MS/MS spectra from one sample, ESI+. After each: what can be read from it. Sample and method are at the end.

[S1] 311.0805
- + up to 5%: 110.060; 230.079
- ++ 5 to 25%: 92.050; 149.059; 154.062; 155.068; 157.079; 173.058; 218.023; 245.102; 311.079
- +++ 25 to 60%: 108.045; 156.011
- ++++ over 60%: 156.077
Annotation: [M+H]+ of C12H14N4O4S, probably Sulfadimethoxine, COc1cc(NS(=O)(=O)c2ccc(N)cc2)nc(OC)n1. Retention 3.9 min.
Ranked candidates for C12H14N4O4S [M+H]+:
  Sulfadimethoxine, COc1cc(NS(=O)(=O)c2ccc(N)cc2)nc(OC)n1 0.79
  sulphamoprine, COc1cc(OC)nc(NS(=O)(=O)c2ccc(N)cc2)n1 0.09
  Sulfadoxine, COc1ncnc(NS(=O)(=O)c2ccc(N)cc2)c1OC 0.05
  other 0.07
Peak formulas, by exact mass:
  m/z 311.079 C12H15N4O4S+ (precursor)
  m/z 245.102 C12H13N4O2+ loss of H2O2S
  m/z 218.023 C6H8N3O4S+ from *S(=O)(=O)Nc1cc(OC)nc(OC)n1
  m/z 156.077 C6H10N3O2+ from *Nc1cc(OC)nc(OC)n1
  m/z 156.011 C6H6NO2S+ from *S(=O)(=O)c1ccc(N)cc1
  m/z 154.062 C6H8N3O2+ from *Nc1cc(OC)nc(OC)n1
  m/z 149.059 C9H9O2+
  m/z 108.045 C6H6NO+
  m/z 92.050 C6H6N+ from *c1ccc(N)cc1

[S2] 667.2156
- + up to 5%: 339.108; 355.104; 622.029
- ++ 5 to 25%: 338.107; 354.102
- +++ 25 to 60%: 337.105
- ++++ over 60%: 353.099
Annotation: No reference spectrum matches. Ranked ion formulas (unconfirmed): C38H35O11+, score 0.13. Retention 5.1 min.

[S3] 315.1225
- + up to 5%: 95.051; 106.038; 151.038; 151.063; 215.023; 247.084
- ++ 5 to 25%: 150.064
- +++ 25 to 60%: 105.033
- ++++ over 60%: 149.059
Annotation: [M+H]+ of C18H18O5; best candidate, uncertain: Diethylene glycol dibenzoate, O=C(OCCOCCOC(=O)c1ccccc1)c1ccccc1. Retention 3.8 min.
Ranked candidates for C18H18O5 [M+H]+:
  Diethylene glycol dibenzoate, O=C(OCCOCCOC(=O)c1ccccc1)c1ccccc1 0.56
  other 0.44
Peak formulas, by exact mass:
  m/z 149.059 C9H9O2+
  m/z 105.033 C7H5O+

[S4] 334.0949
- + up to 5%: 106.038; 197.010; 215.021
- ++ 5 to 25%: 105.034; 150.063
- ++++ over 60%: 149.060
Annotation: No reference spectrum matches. No formula scored well. Retention 2.2 min.

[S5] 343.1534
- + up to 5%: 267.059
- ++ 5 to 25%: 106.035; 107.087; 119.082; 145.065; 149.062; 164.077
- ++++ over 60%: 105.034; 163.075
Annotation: [M+H]+ of C20H22O5; best candidate, uncertain: Di(propylene glycol) dibenzoate, CC(COCC(C)OC(=O)c1ccccc1)OC(=O)c1ccccc1. Class: Benzene and substituted derivatives. Retention 4.2 min.
Ranked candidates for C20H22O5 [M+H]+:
  Di(propylene glycol) dibenzoate, CC(COCC(C)OC(=O)c1ccccc1)OC(=O)c1ccccc1 0.60
  2-(2-benzoyloxypropoxy)propyl benzoate, CC(COC(=O)c1ccccc1)OCC(C)OC(=O)c1ccccc1 0.11
  3-(3-benzoyloxypropoxy)propyl benzoate, O=C(OCCCOCCCOC(=O)c1ccccc1)c1ccccc1 0.10
  2-(1-benzoyloxypropan-2-yloxy)propyl benzoate, CC(COC(=O)c1ccccc1)OC(C)COC(=O)c1ccccc1 0.09
  other 0.10
Peak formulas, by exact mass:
  m/z 163.075 C10H11O2+
  m/z 149.062 C9H9O2+
  m/z 145.065 C10H9O+
  m/z 107.087 C8H11+
  m/z 105.034 C7H5O+

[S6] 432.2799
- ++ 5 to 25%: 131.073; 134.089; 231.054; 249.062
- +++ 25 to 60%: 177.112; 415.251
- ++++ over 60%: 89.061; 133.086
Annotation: [M+NH4]+ of C18H38O10, probably Nonaethylene glycol, OCCOCCOCCOCCOCCOCCOCCOCCOCCO. Retention 3.0 min.
Ranked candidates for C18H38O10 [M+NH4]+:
  Nonaethylene glycol, OCCOCCOCCOCCOCCOCCOCCOCCOCCO 0.86
  other 0.14
Peak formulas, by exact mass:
  m/z 415.251 C18H39O10+ loss of NH3
  m/z 177.112 C8H17O4+ from *CCOCCOCCOCCO
  m/z 133.086 C6H13O3+ from *CCOCCOCCO
  m/z 89.061 C4H9O2+ from *CCOCCO

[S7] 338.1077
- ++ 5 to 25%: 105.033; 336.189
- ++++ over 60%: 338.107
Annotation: Best ion formula, uncertain: C18H18NaO5+. What was isolated is the M+1 isotope of that ion. Retention 4.2 min.

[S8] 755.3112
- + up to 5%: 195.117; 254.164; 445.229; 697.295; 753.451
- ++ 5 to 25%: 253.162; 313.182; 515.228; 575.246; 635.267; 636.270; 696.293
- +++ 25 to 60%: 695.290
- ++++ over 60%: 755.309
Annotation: Best ion formula, uncertain: C34H52NaO17+. Retention 5.5 min.
Peak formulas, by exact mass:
  m/z 755.309 C34H52NaO17+ (precursor)
  m/z 695.290 C32H48NaO15+ loss of C2H4O2
  m/z 575.246 C28H40NaO11+
  m/z 445.229 C18H37O12+
  m/z 313.182 C20H25O3+
  m/z 253.162 C18H21O+
  m/z 195.117 C15H15+

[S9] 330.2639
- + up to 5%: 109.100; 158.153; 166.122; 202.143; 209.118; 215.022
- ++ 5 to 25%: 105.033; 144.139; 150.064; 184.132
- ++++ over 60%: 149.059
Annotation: Best ion formula, uncertain: C18H36NO4+. Retention 4.5 min.
Peak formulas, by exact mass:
  m/z 184.132 C10H18NO2+
  m/z 166.122 C10H16NO+
  m/z 149.059 C9H9O2+
  m/z 144.139 C8H18NO+
  m/z 105.033 C7H5O+

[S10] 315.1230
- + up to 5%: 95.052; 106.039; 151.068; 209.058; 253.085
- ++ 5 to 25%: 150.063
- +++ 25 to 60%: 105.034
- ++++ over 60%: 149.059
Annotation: [M+H]+ of C18H18O5; best candidate, uncertain: Diethylene glycol dibenzoate, O=C(OCCOCCOC(=O)c1ccccc1)c1ccccc1. Retention 4.8 min.
Ranked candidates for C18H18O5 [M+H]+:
  Diethylene glycol dibenzoate, O=C(OCCOCCOC(=O)c1ccccc1)c1ccccc1 0.56
  other 0.44
Peak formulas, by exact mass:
  m/z 209.058 C14H9O2+
  m/z 149.059 C9H9O2+
  m/z 105.034 C7H5O+

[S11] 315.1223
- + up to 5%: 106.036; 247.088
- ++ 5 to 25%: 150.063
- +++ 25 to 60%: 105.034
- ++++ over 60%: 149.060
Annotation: [M+H]+ of C18H18O5; best candidate, uncertain: Diethylene glycol dibenzoate, O=C(OCCOCCOC(=O)c1ccccc1)c1ccccc1. Retention 3.8 min.
Ranked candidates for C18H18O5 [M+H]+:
  Diethylene glycol dibenzoate, O=C(OCCOCCOC(=O)c1ccccc1)c1ccccc1 0.56
  other 0.44
Peak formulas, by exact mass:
  m/z 149.060 C9H9O2+
  m/z 105.034 C7H5O+

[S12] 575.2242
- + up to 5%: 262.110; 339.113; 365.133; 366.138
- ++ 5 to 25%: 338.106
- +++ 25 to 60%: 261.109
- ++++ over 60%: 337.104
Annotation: Best ion formula, uncertain: C31H36NaO9+. Retention 4.5 min.
Peak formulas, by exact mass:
  m/z 261.109 C13H18NaO4+

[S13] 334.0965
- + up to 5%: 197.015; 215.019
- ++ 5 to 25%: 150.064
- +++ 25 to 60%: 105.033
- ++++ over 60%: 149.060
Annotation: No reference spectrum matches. No formula scored well. Retention 2.3 min.

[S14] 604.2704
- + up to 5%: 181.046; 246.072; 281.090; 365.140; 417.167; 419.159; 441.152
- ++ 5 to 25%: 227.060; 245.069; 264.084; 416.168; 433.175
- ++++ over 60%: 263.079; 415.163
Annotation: Best ion formula, uncertain: C30H39N5NaO7+. Another ion of the same compound would help confirm this. Retention 3.6 min.

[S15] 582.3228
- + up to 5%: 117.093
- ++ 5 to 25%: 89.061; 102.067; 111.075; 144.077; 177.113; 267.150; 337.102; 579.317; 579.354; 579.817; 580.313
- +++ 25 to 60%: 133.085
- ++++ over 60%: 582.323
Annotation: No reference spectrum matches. No formula scored well. Small ions: 117.093 C6H13O2+, 89.061 C4H9O2+. Retention 4.1 min.

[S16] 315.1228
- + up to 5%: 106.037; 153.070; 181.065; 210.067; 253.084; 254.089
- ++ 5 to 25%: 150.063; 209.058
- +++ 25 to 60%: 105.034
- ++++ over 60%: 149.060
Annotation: [M+H]+ of C18H18O5; best candidate, uncertain: Diethylene glycol dibenzoate, O=C(OCCOCCOC(=O)c1ccccc1)c1ccccc1. Retention 4.9 min.
Ranked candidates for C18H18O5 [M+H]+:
  Diethylene glycol dibenzoate, O=C(OCCOCCOC(=O)c1ccccc1)c1ccccc1 0.52
  O=C(OCCOCCO)c1ccc(C(=O)c2ccccc2)cc1 (in silico) 0.08
  other 0.40
Peak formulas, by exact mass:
  m/z 209.058 C14H9O2+
  m/z 149.060 C9H9O2+
  m/z 105.034 C7H5O+

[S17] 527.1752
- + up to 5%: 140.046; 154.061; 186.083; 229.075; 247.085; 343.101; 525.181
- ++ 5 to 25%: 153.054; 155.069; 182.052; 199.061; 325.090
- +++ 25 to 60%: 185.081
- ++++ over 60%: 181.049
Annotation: Tentatively COc1cc(C(=O)OCC2OC(Oc3cc(OC)c(OC)c(OC)c3)C(O)C(O)C2O)cc(OC)c1O or a related isomer (C24H30O13, [M+H]+). Class: Tannins. Retention 3.8 min.
Ranked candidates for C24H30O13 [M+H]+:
  COc1cc(C(=O)OCC2OC(Oc3cc(OC)c(OC)c(OC)c3)C(O)C(O)C2O)cc(OC)c1O 0.12
  COc1cc(OC)c(OC2OC(COC(=O)c3cc(OC)c(O)c(OC)c3)C(O)C(O)C2O)c(OC)c1 (in silico) 0.04
  other 0.84
Peak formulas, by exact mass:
  m/z 325.090 C15H17O8+
  m/z 199.061 C9H11O5+
  m/z 185.081 C9H13O4+
  m/z 181.049 C9H9O4+
  m/z 155.069 C8H11O3+
  m/z 153.054 C8H9O3+

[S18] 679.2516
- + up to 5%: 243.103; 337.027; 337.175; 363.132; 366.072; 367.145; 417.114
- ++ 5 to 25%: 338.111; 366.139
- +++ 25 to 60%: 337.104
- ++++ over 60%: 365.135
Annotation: Best ion formula, uncertain: C38H40NaO10+. Another ion of the same compound would help confirm this. Retention 3.3 min.

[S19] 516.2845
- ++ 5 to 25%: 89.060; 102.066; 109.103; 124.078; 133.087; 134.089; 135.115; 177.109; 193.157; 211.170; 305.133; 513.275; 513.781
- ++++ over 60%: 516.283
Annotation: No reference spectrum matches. No formula scored well. Small ions: 109.103 C8H13+, 89.060 C4H9O2+. Retention 3.9 min.

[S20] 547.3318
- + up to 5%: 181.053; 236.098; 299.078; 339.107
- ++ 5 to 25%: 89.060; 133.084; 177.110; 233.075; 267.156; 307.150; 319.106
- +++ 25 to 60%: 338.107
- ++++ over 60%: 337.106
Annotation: Best ion formula, uncertain: C24H51O13+. This scan alone may not settle the call. Much of the strong signal is not assigned to this ion. Retention 3.4 min.

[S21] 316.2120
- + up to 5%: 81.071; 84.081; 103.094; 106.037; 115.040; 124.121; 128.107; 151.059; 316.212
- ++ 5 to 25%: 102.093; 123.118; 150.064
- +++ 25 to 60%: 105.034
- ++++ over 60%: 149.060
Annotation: C16H30NO5+; most likely C16H29NO5 as [M+H]+. No structure assigned. This scan alone may not settle the call. Retention 2.4 min.
Ranked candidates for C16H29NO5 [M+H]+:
  COC(=O)CCC(=O)OCCN1C(C)(C)CC(O)CC1(C)C 0.09
  CC1(C)CC(OC(=O)CCCC(=O)O)CC(C)(C)N1CCO (in silico) 0.03
  other 0.88
Peak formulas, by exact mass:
  m/z 316.212 C16H30NO5+ (precursor)
  m/z 149.060 C9H9O2+
  m/z 123.118 C9H15+
  m/z 105.034 C7H5O+
  m/z 102.093 C5H12NO+

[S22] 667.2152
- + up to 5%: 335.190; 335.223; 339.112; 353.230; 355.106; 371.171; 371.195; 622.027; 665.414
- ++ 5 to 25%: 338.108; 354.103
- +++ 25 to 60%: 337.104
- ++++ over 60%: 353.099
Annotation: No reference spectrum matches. Ranked ion formulas (unconfirmed): C38H35O11+, score 0.12. Retention 5.2 min.

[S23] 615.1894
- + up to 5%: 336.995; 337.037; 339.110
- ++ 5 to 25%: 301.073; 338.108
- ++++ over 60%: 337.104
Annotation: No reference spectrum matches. Ranked ion formulas (unconfirmed): C27H35O16+, score 0.23; C34H31O11+, score 0.09. Retention 2.7 min.

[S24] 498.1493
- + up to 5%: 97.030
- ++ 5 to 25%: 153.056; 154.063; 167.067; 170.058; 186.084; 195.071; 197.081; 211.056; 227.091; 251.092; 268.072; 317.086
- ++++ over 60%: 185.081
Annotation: Best ion formula, uncertain: C19H29N3NaO9S+. Another ion of the same compound would help confirm this. Retention 2.6 min.
Peak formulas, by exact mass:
  m/z 197.081 C10H13O4+
  m/z 195.071 C7H15O4S+
  m/z 153.056 C8H9O3+
  m/z 97.030 C5H5O2+

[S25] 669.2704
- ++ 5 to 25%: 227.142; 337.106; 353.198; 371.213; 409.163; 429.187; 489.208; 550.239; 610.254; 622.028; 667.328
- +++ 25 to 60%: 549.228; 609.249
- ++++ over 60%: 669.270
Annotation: C30H46NaO15+; most likely C30H46O15 as [M+Na]+. No structure assigned. Retention 5.4 min.
Peak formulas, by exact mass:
  m/z 669.270 C30H46NaO15+ (precursor)
  m/z 609.249 C28H42NaO13+ loss of C2H4O2
  m/z 489.208 C24H34NaO9+
  m/z 429.187 C22H30NaO7+
  m/z 353.198 C19H29O6+

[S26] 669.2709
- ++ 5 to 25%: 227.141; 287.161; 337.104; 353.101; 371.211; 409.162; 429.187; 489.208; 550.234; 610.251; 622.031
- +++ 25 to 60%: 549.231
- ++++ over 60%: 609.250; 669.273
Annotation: Best ion formula, uncertain: C30H46NaO15+. Retention 5.4 min.
Peak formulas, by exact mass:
  m/z 669.273 C30H46NaO15+ (precursor)
  m/z 609.250 C28H42NaO13+ loss of C2H4O2
  m/z 489.208 C24H34NaO9+
  m/z 429.187 C22H30NaO7+
  m/z 371.211 C19H31O7+
  m/z 287.161 C16H24NaO3+

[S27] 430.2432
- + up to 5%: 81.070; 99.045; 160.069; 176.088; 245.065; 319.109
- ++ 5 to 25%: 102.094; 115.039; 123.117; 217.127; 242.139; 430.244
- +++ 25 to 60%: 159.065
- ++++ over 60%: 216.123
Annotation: [M+H]+ of C21H35NO8, probably COC(=O)CCC(=O)OCCN1C(C)(C)CC(OC(=O)CCC(=O)OC)CC1(C)C. Retention 3.5 min.
Ranked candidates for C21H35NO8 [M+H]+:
  COC(=O)CCC(=O)OCCN1C(C)(C)CC(OC(=O)CCC(=O)OC)CC1(C)C 0.78
  other 0.22
Peak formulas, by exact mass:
  m/z 430.244 C21H36NO8+ (precursor)
  m/z 242.139 C12H20NO4+
  m/z 216.123 C10H18NO4+
  m/z 159.065 C7H11O4+ from *CCOC(=O)CCC(=O)OC
  m/z 123.117 C9H15+
  m/z 115.039 C5H7O3+ from *C(=O)CCC(=O)OC

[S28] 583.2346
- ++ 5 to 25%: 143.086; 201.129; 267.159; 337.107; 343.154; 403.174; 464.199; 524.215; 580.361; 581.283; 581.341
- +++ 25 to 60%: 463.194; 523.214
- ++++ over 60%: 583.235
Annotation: Best ion formula, uncertain: C26H40NaO13+. Retention 5.0 min.
Peak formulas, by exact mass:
  m/z 583.235 C26H40NaO13+ (precursor)
  m/z 523.214 C24H36NaO11+ loss of C2H4O2
  m/z 403.174 C20H28NaO7+
  m/z 343.154 C18H24NaO5+
  m/z 201.129 C14H17O+
  m/z 143.086 C11H11+

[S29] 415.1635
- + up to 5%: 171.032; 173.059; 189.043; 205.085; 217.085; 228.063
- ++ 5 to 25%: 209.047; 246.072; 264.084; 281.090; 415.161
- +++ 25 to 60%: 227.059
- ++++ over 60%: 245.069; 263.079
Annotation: Best ion formula, uncertain: C19H27O10+. Possibly formed in the source. Retention 3.5 min.
Peak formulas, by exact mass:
  m/z 415.161 C19H27O10+ (precursor)
  m/z 281.090 C10H17O9+
  m/z 263.079 C10H15O8+
  m/z 245.069 C10H13O7+
  m/z 217.085 C13H13O3+
  m/z 209.047 C10H9O5+
  m/z 173.059 C11H9O2+

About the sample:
Organism or sample type: Homo sapiens
Instrument: maXis
Preparation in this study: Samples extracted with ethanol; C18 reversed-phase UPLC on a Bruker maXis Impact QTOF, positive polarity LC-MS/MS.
Method: C18 RP-UPLC maXis Impact positive mode
Clinical group: healthy late preterm infant
Material: skin swab
